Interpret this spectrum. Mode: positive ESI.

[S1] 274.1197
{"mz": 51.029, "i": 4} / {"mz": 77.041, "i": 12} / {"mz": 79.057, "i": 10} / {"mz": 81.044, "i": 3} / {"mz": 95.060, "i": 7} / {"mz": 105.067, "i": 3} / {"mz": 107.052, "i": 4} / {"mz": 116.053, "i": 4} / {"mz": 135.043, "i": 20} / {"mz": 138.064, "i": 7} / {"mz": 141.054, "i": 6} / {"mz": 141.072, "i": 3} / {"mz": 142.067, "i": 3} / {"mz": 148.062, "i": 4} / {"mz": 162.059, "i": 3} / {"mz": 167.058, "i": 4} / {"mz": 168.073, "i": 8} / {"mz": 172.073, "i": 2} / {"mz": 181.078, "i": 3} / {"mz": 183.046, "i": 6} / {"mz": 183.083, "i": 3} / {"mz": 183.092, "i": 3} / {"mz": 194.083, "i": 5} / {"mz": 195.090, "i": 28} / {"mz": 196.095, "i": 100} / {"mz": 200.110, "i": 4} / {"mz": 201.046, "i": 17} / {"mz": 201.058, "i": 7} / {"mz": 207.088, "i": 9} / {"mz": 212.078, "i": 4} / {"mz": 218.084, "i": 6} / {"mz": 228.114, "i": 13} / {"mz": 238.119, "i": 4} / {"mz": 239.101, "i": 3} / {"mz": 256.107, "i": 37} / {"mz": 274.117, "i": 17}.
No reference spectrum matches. No confident formula. Mass differences fit CH2O2 to 228.114. Low-mass fragments fit 95.060 C5H7N2+. RT = 5.4 min

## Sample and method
Source given for the study: vinegar
MS platform: Agilent 5977B,  TripleTOF5600
Material: commercial vinegar
Project: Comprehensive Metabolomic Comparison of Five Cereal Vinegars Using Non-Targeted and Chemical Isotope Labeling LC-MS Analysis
Tags: GC-MS, LC-MS
